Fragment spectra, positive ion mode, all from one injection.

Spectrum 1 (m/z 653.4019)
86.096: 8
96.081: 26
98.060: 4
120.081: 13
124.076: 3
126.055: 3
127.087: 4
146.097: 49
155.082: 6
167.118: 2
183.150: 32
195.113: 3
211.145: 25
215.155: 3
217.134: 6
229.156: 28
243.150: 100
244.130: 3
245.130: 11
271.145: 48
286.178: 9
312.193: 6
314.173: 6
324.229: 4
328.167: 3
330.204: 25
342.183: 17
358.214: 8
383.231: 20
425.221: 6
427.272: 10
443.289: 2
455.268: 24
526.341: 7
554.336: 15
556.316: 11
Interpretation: By mass alone: 155.082 C7H11N2O2+, 146.097 C10H12N+, 120.081 C8H10N+, 96.081 C6H10N+, 86.096 C5H12N+. Eluted at 301 s.

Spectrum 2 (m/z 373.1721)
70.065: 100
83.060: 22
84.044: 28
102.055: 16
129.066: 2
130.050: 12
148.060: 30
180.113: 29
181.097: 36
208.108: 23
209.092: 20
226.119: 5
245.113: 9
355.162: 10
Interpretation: [M+H]+ of C15H24N4O7; a weak lead is Gln-Pro-Glu, NC(=O)CCC(N)C(=O)N1CCCC1C(=O)NC(CCC(=O)O)C(=O)O or something close to it. Eluted at 302 s.
Chance of each structure for C15H24N4O7 [M+H]+: Gln-Pro-Glu, NC(=O)CCC(N)C(=O)N1CCCC1C(=O)NC(CCC(=O)O)C(=O)O, p=0.20; not listed, p=0.80
Peak formulas, by exact mass: 70.065 = C4H8N+; 83.060 = C4H7N2+; 84.044 = C4H6NO+; 102.055 = C4H8NO2+; 130.050 = C5H8NO3+; 148.060 = C5H10NO4+; 180.113 = C9H14N3O+; 181.097 = C9H13N2O2+; 208.108 = C10H14N3O2+; 209.092 = C10H13N2O3+; 226.119 = C10H16N3O3+; 245.113 = C10H17N2O5+; 355.162 = C15H23N4O6+ (H2O lost)

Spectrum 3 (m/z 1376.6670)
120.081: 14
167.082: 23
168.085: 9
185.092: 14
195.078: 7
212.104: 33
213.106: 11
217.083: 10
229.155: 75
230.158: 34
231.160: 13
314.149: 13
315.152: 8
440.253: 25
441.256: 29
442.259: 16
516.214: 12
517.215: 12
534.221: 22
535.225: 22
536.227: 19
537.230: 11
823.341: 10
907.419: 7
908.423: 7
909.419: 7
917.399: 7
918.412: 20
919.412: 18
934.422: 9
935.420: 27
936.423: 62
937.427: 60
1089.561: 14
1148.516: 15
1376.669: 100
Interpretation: By mass alone: 167.082 C8H11N2O2+, 120.081 C8H10N+. Eluted at 302 s.

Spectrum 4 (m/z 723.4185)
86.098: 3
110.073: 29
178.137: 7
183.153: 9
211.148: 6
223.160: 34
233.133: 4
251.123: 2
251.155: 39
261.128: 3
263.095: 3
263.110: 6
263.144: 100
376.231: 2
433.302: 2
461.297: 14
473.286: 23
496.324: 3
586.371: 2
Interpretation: C37H55N8O7+; most likely C37H54N8O7 as [M+H]+. No structure assigned. Eluted at 303 s.
Peak formulas, by exact mass: 211.148 = C16H19+; 233.133 = C18H17+; 251.155 = C17H19N2+; 263.110 = C7H15N6O5+; 263.144 = C19H19O+

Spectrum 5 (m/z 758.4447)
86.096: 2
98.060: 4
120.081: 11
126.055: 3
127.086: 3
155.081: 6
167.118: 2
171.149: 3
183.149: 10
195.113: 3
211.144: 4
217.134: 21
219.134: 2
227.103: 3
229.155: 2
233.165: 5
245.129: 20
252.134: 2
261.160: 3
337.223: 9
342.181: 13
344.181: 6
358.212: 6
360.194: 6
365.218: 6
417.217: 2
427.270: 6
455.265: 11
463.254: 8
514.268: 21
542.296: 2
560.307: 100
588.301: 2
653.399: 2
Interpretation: C38H60N7O9+; most likely C38H59N7O9 as [M+H]+. No structure assigned. Eluted at 303 s.
Peak formulas, by exact mass: 120.081 = C8H10N+; 155.081 = C7H11N2O2+; 183.149 = C10H19N2O+; 217.134 = C13H17N2O+; 233.165 = C14H21N2O+; 245.129 = C14H17N2O2+; 342.181 = C19H24N3O3+; 344.181 = C15H26N3O6+; 358.212 = C20H28N3O3+; 463.254 = C23H35N4O6+; 560.307 = C28H42N5O7+

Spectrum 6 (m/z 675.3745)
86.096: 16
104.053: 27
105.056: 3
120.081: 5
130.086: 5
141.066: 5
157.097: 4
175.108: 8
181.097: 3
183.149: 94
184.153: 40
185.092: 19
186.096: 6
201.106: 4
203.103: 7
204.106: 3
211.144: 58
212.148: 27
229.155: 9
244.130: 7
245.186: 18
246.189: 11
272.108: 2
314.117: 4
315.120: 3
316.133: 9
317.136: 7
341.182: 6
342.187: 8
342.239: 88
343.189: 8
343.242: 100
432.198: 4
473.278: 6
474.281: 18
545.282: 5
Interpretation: Best ion formula, uncertain: C30H55N6O9S+. Eluted at 303 s.
Peak formulas, by exact mass: 86.096 = C5H12N+; 104.053 = C4H10NS+; 120.081 = C8H10N+; 130.086 = C6H12NO2+; 141.066 = C6H9N2O2+; 157.097 = C7H13N2O2+; 175.108 = C7H15N2O3+; 183.149 = C10H19N2O+; 185.092 = C8H13N2O3+; 203.103 = C8H15N2O4+; 211.144 = C11H19N2O2+; 229.155 = C11H21N2O3+; 244.130 = C10H18N3O4+; 245.186 = C12H25N2O3+; 246.189 = C13H28NOS+; 342.187 = C12H28N3O8+; 342.239 = C17H32N3O4+; 474.281 = C22H40N3O8+

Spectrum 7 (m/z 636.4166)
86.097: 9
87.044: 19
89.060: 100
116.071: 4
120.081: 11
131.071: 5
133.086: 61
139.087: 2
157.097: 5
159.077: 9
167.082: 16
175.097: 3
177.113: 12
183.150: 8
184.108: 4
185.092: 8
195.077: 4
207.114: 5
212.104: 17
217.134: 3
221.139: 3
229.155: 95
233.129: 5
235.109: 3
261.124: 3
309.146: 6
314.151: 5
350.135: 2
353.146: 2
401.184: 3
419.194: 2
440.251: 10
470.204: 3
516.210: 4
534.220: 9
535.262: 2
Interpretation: C28H62NO14+; most likely C28H58O14 as [M+NH4]+. No structure assigned. Class: Organooxygen compounds. This scan alone may not settle the call. Eluted at 304 s.
Chance of each structure for C28H58O14 [M+NH4]+: CCOCCOCCOCCOCCOCCOCCOCCOCCOCCOCCOCCOCCOCCO, p=0.16; OCCOCCOCCOCCOCCOCCOCCCCOCCOCCOCCOCCOCCOCCO (in silico), p=0.11; not listed, p=0.73
Peak formulas, by exact mass: 87.044 = C4H7O2+; 89.060 = C4H9O2+; 131.071 = C6H11O3+; 133.086 = C6H13O3+; 177.113 = C8H17O4+; 212.104 = C11H16O4+•

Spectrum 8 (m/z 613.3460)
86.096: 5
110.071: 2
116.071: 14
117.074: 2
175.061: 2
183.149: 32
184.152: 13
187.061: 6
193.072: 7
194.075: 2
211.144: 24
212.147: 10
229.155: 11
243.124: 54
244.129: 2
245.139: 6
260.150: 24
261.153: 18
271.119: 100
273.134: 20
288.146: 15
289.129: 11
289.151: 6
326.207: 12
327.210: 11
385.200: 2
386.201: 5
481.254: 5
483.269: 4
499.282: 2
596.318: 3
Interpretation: By mass alone: 116.071 C5H10NO2+, 86.096 C5H12N+. Eluted at 304 s.

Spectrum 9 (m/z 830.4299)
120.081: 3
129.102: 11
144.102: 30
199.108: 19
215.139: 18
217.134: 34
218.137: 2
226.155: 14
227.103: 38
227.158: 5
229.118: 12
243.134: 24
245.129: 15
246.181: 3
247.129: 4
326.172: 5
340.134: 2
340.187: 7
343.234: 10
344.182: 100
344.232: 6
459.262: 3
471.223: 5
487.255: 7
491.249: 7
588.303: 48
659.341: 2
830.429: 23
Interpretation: By mass alone: 144.102 C7H14NO2+, 129.102 C6H13N2O+. Eluted at 304 s.

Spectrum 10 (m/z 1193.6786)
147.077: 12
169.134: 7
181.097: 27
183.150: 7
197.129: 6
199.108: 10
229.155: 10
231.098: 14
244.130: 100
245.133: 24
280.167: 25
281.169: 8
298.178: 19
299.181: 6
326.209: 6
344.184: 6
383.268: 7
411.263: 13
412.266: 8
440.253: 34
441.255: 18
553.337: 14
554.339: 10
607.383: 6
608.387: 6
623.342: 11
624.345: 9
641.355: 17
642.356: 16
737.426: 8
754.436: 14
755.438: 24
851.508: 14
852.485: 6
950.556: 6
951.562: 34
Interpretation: By mass alone: 169.134 C9H17N2O+, 147.077 C5H11N2O3+. Eluted at 305 s.

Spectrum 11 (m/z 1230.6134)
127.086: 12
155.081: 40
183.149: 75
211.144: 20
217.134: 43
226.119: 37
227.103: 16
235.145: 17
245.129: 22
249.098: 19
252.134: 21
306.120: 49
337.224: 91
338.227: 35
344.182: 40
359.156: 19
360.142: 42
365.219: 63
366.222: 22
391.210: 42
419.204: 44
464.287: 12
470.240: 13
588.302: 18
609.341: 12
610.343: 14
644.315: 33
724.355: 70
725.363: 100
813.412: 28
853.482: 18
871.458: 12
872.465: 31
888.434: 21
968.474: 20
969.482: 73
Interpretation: By mass alone: 155.081 C7H11N2O2+, 127.086 C6H11N2O+. Eluted at 305 s.

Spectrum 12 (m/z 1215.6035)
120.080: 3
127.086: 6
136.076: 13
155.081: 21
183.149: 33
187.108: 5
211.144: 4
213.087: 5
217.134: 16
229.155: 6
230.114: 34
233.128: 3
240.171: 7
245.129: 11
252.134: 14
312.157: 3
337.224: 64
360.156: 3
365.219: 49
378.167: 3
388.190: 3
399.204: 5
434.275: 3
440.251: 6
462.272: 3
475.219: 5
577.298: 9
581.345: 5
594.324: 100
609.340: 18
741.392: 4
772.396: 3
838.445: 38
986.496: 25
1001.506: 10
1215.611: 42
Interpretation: By mass alone: 155.081 C7H11N2O2+, 136.076 C8H10NO+, 127.086 C6H11N2O+. Eluted at 305 s.

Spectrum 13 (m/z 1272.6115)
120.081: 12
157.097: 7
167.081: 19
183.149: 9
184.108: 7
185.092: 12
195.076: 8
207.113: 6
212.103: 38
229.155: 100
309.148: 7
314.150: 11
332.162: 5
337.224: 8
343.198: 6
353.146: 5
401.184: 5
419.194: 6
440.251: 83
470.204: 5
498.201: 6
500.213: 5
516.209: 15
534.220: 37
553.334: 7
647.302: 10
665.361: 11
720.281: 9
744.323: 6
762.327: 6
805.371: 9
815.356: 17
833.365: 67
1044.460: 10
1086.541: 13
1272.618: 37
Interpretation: By mass alone: 167.081 C8H11N2O2+, 157.097 C7H13N2O2+, 120.081 C8H10N+. Eluted at 306 s.

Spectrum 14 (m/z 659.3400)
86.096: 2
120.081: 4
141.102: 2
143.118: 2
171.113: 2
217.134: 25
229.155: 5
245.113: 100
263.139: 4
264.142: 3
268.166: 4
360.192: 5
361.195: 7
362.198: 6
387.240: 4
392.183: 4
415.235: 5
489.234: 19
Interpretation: Likely CC(NC(=O)C(N)C(C)C)C(=O)N1CCCC1C(=O)NC(Cc1ccccc1)C(=O)N1CCCC1C(=O)NC(CCC(=O)O)C(=O)O or a close isomer (C32H46N6O9, [M+H]+). Class: Carboxylic acids and derivatives. Eluted at 306 s.
Chance of each structure for C32H46N6O9 [M+H]+: CC(NC(=O)C(N)C(C)C)C(=O)N1CCCC1C(=O)NC(Cc1ccccc1)C(=O)N1CCCC1C(=O)NC(CCC(=O)O)C(=O)O, p=0.77; not listed, p=0.23
Peak formulas, by exact mass: 120.081 = C8H10N+; 217.134 = C13H17N2O+; 229.155 = C11H21N2O3+; 245.113 = C10H17N2O5+; 263.139 = C14H19N2O3+; 268.166 = C13H22N3O3+; 360.192 = C19H26N3O4+; 361.195 = C28H25+; 387.240 = C21H31N4O3+; 415.235 = C22H31N4O4+; 489.234 = C24H33N4O7+

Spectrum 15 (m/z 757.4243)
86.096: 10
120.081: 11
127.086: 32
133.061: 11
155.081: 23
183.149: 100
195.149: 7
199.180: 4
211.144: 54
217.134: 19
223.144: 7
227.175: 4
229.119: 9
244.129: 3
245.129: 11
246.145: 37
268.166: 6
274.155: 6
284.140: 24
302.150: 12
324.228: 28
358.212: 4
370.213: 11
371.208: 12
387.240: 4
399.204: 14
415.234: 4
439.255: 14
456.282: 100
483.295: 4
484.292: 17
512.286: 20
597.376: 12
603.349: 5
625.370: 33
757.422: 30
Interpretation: [M+H]+ of C37H56N8O9; a weak lead is CCC(C)C(NC(=O)C1CCCN1C(=O)C(Cc1ccccc1)NC(=O)C1CCCN1C(=O)CN)C(=O)NC(CC(C)C)C(=O)NC(CC(N)=O)C(=O)O or something close to it. Class: Polypeptides. Eluted at 307 s.
Chance of each structure for C37H56N8O9 [M+H]+: CCC(C)C(NC(=O)C1CCCN1C(=O)C(Cc1ccccc1)NC(=O)C1CCCN1C(=O)CN)C(=O)NC(CC(C)C)C(=O)NC(CC(N)=O)C(=O)O, p=0.10; not listed, p=0.90
Peak formulas, by exact mass: 86.096 = C5H12N+; 120.081 = C8H10N+; 127.086 = C6H11N2O+; 133.061 = C4H9N2O3+; 155.081 = C7H11N2O2+; 183.149 = C10H19N2O+; 195.149 = C11H19N2O+; 199.180 = C11H23N2O+; 211.144 = C11H19N2O2+; 217.134 = C13H17N2O+; 223.144 = C12H19N2O2+; 229.119 = C10H17N2O4+; 245.129 = C14H17N2O2+; 246.145 = C10H20N3O4+; 268.166 = C13H22N3O3+; 274.155 = C15H20N3O2+; 284.140 = C16H18N3O2+; 302.150 = C16H20N3O3+; 324.228 = C17H30N3O3+; 370.213 = C21H28N3O3+; 371.208 = C20H27N4O3+; 387.240 = C21H31N4O3+; 456.282 = C21H38N5O6+; 603.349 = C30H47N6O7+; 625.370 = C33H49N6O6+; 757.422 = C37H57N8O9+ (precursor)

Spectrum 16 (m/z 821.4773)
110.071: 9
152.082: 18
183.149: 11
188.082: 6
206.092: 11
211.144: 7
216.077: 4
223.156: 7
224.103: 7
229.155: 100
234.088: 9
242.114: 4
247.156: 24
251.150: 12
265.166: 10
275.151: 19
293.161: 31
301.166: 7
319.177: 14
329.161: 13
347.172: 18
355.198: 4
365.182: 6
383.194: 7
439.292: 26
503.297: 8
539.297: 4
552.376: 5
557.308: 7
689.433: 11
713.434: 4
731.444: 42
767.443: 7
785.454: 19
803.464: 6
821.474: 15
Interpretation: Neutral losses: 2 H2O to 785.454, C5H8O4 to 689.433. By mass alone: 152.082 C7H10N3O+, 110.071 C5H8N3+. Eluted at 308 s.

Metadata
Source: Escherichia coli
MS platform: Orbitrap ID-X
Study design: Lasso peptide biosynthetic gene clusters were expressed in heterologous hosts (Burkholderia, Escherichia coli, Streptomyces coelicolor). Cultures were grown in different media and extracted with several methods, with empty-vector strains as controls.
Sample: method: Orbitrap ID-X LC-MS/MS; medium: LB; extract: XAD resin
Dataset: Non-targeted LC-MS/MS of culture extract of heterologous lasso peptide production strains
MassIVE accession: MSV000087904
